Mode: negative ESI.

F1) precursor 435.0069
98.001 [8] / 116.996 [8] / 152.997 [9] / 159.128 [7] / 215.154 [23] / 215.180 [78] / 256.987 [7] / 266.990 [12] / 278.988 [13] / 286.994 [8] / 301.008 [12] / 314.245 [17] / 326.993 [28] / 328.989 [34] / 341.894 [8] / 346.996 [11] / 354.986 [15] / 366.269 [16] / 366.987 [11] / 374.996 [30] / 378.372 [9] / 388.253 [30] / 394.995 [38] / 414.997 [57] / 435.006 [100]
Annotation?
Best ion formula, uncertain: C14H10F7N2O2S2-. A better scan would help confirm this. The spectrum may be mixed. Retention time: 7.0 min. Collision energy 40.

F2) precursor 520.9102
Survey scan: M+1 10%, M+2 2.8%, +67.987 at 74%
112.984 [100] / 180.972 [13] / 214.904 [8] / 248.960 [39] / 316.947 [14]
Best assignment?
Likely inorganic or metal-containing ion. Estimated probability 0.80. Retention time: 7.0 min. Collision energy 40.

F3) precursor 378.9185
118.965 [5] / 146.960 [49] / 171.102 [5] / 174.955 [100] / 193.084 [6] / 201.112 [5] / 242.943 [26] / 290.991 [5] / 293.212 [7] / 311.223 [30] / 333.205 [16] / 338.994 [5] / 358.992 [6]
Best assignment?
Likely inorganic or metal-containing ion. Estimated probability 0.80. The spectrum may be mixed. Retention time: 7.0 min. Collision energy 40.

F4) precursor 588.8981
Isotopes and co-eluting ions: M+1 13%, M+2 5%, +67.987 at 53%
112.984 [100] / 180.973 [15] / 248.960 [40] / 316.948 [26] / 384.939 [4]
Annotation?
Likely inorganic or metal-containing ion. Estimated probability 0.80. Retention time: 7.0 min. Collision energy 40.

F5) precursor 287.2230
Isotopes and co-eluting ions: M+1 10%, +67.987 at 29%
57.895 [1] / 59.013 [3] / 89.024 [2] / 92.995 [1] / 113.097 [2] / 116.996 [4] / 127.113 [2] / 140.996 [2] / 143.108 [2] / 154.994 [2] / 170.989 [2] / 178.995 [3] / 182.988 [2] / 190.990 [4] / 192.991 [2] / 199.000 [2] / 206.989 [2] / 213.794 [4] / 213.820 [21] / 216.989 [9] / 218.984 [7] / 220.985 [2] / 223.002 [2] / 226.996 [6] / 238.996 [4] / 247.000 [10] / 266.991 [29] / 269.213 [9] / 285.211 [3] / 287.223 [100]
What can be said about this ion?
Unassigned. Retention time: 7.0 min. Collision energy 40.

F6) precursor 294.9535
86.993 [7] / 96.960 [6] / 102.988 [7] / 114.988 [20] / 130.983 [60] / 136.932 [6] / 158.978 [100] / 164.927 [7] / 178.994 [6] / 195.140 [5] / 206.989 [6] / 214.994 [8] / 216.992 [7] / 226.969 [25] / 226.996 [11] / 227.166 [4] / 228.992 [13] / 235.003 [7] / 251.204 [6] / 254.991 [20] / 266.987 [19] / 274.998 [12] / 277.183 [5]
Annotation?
Likely inorganic or metal-containing ion. A better scan would help confirm this. Estimated probability 0.78. The spectrum may be mixed. Retention time: 7.0 min. Collision energy 40.

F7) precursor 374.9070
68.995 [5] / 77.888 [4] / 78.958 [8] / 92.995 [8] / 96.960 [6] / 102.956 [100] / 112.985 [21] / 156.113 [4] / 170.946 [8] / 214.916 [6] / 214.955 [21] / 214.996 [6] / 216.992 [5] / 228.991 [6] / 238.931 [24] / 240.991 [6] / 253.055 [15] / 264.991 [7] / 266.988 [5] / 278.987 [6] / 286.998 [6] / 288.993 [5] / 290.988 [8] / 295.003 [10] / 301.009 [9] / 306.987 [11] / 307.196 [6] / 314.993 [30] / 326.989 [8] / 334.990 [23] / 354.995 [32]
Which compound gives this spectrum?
Probably not a sample metabolite as such: salt cluster ion, C5H5O10ClNa5-. Estimated probability 0.78. The spectrum may be mixed. Retention time: 7.0 min. Collision energy 40.

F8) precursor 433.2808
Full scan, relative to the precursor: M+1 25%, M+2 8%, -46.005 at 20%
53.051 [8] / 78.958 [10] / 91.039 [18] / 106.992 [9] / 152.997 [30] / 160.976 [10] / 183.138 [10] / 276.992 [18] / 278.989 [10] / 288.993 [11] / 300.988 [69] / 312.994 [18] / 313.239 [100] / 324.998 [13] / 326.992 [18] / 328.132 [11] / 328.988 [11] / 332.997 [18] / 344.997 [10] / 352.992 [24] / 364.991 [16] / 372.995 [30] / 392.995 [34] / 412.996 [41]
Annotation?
Best ion formula, uncertain: C22H41O8-. Much of the strong signal is not assigned to this ion. Retention time: 7.0 min. Collision energy 40.

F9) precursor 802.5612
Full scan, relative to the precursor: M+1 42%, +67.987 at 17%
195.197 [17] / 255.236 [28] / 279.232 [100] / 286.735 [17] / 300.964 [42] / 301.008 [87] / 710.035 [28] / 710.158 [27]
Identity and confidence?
Likely formula C42H80NO8P ([M+HCOO]-, ion C43H81NO10P-). Retention time: 7.0 min. Collision energy 40.

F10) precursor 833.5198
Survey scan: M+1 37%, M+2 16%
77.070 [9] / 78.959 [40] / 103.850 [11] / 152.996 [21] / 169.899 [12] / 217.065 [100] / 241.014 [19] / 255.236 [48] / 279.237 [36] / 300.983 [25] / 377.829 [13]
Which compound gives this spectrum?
Likely formula C43H79O13P ([M-H]-, ion C43H78O13P-). Retention time: 7.0 min. Collision energy 40.

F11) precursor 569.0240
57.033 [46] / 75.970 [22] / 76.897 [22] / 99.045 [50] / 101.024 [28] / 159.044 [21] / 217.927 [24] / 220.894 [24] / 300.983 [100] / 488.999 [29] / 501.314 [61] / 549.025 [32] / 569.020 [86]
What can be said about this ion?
No confident match or formula. The spectrum may be mixed. Retention time: 7.0 min. Collision energy 40.

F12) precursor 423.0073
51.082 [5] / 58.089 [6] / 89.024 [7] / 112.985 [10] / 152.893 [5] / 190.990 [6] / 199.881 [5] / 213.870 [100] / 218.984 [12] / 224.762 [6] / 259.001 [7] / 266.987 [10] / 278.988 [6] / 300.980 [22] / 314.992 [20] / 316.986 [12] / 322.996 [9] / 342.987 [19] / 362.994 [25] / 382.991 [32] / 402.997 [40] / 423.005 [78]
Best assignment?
Likely inorganic or metal-containing ion. Estimated probability 0.80. The spectrum may be mixed. Retention time: 7.0 min. Collision energy 40.

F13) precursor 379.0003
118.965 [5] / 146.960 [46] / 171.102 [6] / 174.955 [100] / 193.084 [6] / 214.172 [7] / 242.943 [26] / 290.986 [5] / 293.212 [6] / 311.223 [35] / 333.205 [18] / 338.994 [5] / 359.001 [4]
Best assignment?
Likely inorganic or metal-containing ion. Estimated probability 0.80. The spectrum may be mixed. Retention time: 7.0 min. Collision energy 40.

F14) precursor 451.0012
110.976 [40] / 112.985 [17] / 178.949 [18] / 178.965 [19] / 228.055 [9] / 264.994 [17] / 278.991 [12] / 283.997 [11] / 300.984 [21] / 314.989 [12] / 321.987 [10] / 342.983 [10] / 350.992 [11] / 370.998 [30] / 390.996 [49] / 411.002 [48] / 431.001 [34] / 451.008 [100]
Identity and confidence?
Likely inorganic or metal-containing ion. A better scan would help confirm this. Estimated probability 0.78. The spectrum may be mixed. Retention time: 7.0 min. Collision energy 40.

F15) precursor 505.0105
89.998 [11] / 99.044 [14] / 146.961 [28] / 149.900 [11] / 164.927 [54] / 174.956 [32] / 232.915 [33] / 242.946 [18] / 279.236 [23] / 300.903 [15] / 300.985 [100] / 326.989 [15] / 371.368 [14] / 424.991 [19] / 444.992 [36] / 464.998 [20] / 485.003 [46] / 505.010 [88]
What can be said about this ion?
Likely inorganic or metal-containing ion. A better scan would help confirm this. Estimated probability 0.78. The spectrum may be mixed. Retention time: 7.0 min. Collision energy 40.

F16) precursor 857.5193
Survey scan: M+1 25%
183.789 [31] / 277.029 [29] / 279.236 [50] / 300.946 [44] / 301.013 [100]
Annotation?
Best ion formula, uncertain: C45H78O13P-. Retention time: 7.0 min. Collision energy 40.

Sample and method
Organism: Triticum aestivum
MS platform: Thermo Q Exactive HF-X Orbitrap
Preparation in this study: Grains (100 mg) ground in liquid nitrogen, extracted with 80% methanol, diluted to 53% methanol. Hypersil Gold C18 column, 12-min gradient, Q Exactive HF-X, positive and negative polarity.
Run details: strain: Zhoumai 22; material: grain; extract: 80% methanol; method: negative polarity, C18; cultivar: ZM22
Dataset: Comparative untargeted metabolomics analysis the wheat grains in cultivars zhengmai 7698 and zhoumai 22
